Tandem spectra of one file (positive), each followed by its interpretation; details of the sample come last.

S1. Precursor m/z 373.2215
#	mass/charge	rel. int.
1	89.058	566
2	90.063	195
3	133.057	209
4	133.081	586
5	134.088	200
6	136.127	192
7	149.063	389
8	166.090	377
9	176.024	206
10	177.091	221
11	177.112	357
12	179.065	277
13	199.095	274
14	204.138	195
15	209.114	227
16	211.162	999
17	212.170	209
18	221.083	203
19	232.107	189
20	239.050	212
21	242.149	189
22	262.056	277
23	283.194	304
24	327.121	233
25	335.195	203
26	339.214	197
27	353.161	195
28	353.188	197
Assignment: Best ion formula, uncertain: C19H33O7+. This scan alone may not settle the call. Much of the strong signal is not assigned to this ion. Eluted at 3.1 min.

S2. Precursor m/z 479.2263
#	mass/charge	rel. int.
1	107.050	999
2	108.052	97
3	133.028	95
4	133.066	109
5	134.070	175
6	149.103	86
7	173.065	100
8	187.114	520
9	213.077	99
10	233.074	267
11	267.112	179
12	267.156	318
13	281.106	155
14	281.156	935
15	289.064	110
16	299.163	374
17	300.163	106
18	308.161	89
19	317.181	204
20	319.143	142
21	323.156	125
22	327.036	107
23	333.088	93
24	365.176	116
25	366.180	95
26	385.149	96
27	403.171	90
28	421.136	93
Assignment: Best ion formula, uncertain: C25H35O9+. This scan alone may not settle the call. Estimated probability 0.71. Eluted at 3.2 min.
Ranked candidates for C25H34O9 [M+H]+: 24% OCC1OC(OC(CCc2ccc(O)cc2)CC(O)CCc2ccc(O)cc2)C(O)C(O)C1O; 3% OCC1OC(OC(CCCCc2ccc(O)c(O)c2)CCc2ccc(O)cc2)C(O)C(O)C1O; 73% not listed
Annotated peaks: 403.171 C22H27O7+; 385.149 C18H25O9+; 365.176 C23H25O4+; 299.163 C19H23O3+; 281.156 C19H21O2+; 213.077 C10H13O5+; 187.114 C13H15O+; 133.066 C9H9O+; 133.028 C8H5O2+; 107.050 C7H7O+

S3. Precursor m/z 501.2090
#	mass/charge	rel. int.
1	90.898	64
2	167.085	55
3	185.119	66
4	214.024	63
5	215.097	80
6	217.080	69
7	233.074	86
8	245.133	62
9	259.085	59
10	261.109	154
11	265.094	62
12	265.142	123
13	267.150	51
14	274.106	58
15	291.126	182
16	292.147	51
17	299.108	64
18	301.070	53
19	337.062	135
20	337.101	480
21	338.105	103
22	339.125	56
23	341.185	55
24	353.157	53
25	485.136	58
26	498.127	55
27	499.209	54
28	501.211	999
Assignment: Best ion formula, uncertain: C25H34NaO9+. Another ion of the same compound would help confirm this. Estimated probability 0.76. Eluted at 3.2 min.
Annotated peaks: 337.101 C18H18NaO5+; 299.108 C12H20NaO7+; 291.126 C16H19O5+; 265.094 C10H17O8+; 261.109 C13H18NaO4+; 185.119 C10H17O3+

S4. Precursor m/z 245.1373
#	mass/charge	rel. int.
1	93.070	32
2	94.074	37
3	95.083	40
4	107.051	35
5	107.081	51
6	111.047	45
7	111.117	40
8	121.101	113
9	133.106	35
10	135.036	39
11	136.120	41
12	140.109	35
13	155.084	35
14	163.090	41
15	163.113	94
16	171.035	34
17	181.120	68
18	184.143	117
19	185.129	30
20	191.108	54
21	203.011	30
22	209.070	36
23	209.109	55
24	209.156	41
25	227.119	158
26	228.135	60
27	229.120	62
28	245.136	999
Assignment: Ion formula C12H21O5+; adduct and structure open. This scan alone may not settle the call. Eluted at 3.2 min.

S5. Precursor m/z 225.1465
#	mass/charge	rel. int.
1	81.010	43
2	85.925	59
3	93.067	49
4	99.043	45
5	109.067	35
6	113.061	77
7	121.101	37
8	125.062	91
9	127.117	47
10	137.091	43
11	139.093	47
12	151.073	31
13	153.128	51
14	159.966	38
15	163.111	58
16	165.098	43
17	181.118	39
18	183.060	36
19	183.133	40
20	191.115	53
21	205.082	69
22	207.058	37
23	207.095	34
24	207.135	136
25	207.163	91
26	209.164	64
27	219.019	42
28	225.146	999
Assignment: Best ion formula, uncertain: C13H21O3+. This scan alone may not settle the call. Eluted at 3.2 min.

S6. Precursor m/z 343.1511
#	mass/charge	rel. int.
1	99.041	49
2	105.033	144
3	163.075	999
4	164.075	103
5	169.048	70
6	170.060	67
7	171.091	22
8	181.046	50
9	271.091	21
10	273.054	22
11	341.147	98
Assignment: [M+H]+ of C20H22O5; a weak lead is Di(propylene glycol) dibenzoate, CC(COCC(C)OC(=O)c1ccccc1)OC(=O)c1ccccc1 or something close to it. This scan alone may not settle the call. Estimated probability 0.69. Eluted at 3.2 min.
Ranked candidates for C20H22O5 [M+H]+: 39% Di(propylene glycol) dibenzoate, CC(COCC(C)OC(=O)c1ccccc1)OC(=O)c1ccccc1; 8% 2-(2-benzoyloxypropoxy)propyl benzoate, CC(COC(=O)c1ccccc1)OCC(C)OC(=O)c1ccccc1; 8% 3-(3-benzoyloxypropoxy)propyl benzoate, O=C(OCCCOCCCOC(=O)c1ccccc1)c1ccccc1; 45% not listed
Annotated peaks: 169.048 C8H9O4+; 163.075 C10H11O2+; 105.033 C7H5O+

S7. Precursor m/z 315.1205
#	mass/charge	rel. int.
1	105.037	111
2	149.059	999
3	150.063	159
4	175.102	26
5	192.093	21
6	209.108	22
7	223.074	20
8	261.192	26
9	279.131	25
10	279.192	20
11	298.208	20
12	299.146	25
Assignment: Ion C18H19O5+, likely [M+H]+ of C18H18O5; structure open. This scan alone may not settle the call. Estimated probability 0.80. Eluted at 3.3 min.
Annotated peaks: 149.059 C9H9O2+

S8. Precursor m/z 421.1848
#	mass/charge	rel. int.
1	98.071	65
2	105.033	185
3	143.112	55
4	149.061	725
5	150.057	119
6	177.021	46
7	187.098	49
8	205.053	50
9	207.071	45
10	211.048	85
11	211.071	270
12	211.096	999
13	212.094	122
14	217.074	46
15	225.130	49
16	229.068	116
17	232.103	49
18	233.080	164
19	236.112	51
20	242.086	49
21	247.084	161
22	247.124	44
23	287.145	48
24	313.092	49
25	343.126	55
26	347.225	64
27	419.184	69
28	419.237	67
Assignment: [2M+H]+ of C11H14O4; best candidate, uncertain: 2-(2-Hydroxyethoxy)ethyl benzoate, O=C(OCCOCCO)c1ccccc1. Class: Benzene and substituted derivatives. Another ion of the same compound would help confirm this. Estimated probability 0.69. Eluted at 3.3 min.
Annotated peaks: 313.092 C14H17O8+; 287.145 C21H19O+; 247.084 C10H15O7+; 233.080 C13H13O4+; 211.096 C11H15O4+; 187.098 C9H15O4+; 149.061 C9H9O2+; 105.033 C7H5O+

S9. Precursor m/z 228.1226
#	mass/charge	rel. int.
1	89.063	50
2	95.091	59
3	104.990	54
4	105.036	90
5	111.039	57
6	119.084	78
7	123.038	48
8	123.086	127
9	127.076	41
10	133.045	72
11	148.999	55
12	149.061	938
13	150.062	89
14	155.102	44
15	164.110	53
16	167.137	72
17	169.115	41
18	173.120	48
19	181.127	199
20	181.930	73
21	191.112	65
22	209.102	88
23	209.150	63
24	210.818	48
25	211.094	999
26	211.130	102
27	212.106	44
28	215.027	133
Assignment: Ion formula C11H18NO4+; adduct and structure open. This scan alone may not settle the call. Eluted at 3.3 min.

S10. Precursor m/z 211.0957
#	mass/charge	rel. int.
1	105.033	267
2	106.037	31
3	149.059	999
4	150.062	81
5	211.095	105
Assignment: [M+H]+ of C11H14O4; a weak lead is 2-(2-Hydroxyethoxy)ethyl benzoate, O=C(OCCOCCO)c1ccccc1 or something close to it. Estimated probability 0.52. Eluted at 3.3 min.
Ranked candidates for C11H14O4 [M+H]+: 44% 2-(2-Hydroxyethoxy)ethyl benzoate, O=C(OCCOCCO)c1ccccc1; 56% not listed
Annotated peaks: 211.095 C11H15O4+ precursor; 149.059 C9H9O2+; 105.033 C7H5O+

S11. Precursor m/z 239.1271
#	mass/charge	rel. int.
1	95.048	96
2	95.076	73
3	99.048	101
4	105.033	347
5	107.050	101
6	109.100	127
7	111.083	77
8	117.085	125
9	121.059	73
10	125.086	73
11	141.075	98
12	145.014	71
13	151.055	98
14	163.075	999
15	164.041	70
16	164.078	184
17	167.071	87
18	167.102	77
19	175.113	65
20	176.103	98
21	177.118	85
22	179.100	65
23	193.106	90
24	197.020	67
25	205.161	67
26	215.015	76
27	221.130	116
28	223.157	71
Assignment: Best ion formula, uncertain: C13H19O4+. Estimated probability 0.82. Eluted at 3.3 min.
Ranked candidates for C13H18O4 [M+H]+: 14% 1-(2-hydroxypropoxy)propan-2-yl benzoate, CC(O)COCC(C)OC(=O)c1ccccc1; 6% 1-(1-hydroxypropan-2-yloxy)propan-2-yl benzoate, CC(CO)OCC(C)OC(=O)c1ccccc1; 80% not listed
Annotated peaks: 175.113 C12H15O+; 167.071 C9H11O3+; 163.075 C10H11O2+; 151.055 C12H7+; 109.100 C8H13+; 107.050 C7H7O+; 105.033 C7H5O+; 95.048 C6H7O+

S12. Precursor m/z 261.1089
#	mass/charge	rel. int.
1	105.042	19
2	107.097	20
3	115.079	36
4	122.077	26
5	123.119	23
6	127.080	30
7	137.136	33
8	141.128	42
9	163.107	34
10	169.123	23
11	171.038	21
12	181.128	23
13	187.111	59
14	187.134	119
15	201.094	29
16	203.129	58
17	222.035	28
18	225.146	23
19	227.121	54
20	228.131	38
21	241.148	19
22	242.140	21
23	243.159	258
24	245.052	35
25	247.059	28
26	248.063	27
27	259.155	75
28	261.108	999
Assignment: Best ion formula, uncertain: C13H18NaO4+. Another ion of the same compound would help confirm this. Eluted at 3.3 min.

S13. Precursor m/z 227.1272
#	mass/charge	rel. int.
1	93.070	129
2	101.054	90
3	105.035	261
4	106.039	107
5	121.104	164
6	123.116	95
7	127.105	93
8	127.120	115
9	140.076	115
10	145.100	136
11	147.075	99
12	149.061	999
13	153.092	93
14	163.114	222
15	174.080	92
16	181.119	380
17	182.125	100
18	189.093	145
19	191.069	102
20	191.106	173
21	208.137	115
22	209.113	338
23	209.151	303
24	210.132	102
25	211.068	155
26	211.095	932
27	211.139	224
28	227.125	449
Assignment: Best ion formula, uncertain: C12H19O4+. Eluted at 3.3 min.

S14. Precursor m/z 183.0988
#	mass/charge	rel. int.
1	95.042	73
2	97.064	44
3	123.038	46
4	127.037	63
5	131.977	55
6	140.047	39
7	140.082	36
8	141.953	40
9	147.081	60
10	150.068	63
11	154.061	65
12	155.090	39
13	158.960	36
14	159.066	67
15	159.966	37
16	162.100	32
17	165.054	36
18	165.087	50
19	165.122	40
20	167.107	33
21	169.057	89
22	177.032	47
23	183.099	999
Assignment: Best ion formula, uncertain: C10H15O3+. This scan alone may not settle the call. Eluted at 3.4 min.

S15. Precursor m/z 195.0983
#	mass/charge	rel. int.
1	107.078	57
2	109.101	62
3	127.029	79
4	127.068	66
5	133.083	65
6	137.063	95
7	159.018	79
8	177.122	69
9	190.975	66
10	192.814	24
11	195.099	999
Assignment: Best ion formula, uncertain: C9H16NaO3+. Another ion of the same compound would help confirm this. Eluted at 3.4 min.

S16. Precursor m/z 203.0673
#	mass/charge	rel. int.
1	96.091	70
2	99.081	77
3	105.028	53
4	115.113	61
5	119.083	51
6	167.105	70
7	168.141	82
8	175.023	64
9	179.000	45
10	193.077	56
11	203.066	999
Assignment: Ion formula C10H12NaO3+; adduct and structure open. Another ion of the same compound would help confirm this. Eluted at 3.4 min.

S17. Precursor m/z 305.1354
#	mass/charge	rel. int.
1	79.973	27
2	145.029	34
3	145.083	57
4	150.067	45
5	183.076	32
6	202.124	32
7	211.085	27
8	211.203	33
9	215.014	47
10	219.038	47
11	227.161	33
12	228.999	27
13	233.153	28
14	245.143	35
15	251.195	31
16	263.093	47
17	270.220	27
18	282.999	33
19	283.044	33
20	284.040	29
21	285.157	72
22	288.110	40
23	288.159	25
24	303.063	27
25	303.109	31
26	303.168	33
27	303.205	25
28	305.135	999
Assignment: Best ion formula, uncertain: C15H22NaO5+. Another ion of the same compound would help confirm this. Eluted at 3.4 min.

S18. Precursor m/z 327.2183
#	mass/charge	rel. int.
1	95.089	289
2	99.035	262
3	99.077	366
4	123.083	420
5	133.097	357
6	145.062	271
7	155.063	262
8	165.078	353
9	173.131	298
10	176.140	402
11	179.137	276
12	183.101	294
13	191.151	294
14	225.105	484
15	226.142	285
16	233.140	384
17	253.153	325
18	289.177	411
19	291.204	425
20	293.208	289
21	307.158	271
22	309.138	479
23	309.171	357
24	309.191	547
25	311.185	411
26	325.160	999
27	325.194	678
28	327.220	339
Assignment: Best ion formula, uncertain: C18H31O5+. The call may need more than this one scan. Much of the strong signal is not assigned to this ion. Eluted at 3.4 min.

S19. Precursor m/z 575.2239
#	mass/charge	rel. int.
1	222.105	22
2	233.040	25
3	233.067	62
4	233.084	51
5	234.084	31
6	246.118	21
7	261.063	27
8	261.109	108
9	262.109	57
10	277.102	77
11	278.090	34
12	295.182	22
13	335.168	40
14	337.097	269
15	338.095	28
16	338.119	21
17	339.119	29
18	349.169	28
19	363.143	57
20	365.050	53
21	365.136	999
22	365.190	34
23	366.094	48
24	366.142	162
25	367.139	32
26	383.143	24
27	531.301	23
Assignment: Ion C31H36NaO9+, likely [M+Na]+ of C31H36O9; structure open. This scan alone may not settle the call. Estimated probability 0.74. Eluted at 3.5 min.
Annotated peaks: 261.109 C13H18NaO4+; 233.067 C9H13O7+

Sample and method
Organism or sample type: Homo sapiens
Mass spectrometer: maXis
Preparation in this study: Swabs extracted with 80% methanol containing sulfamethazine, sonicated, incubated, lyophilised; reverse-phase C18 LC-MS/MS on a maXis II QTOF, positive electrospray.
Extract: 80% methanol
Material: skin swab
Clinical group: deceased
Method: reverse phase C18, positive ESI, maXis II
Treatment: decomposition of donor body outdoors
Data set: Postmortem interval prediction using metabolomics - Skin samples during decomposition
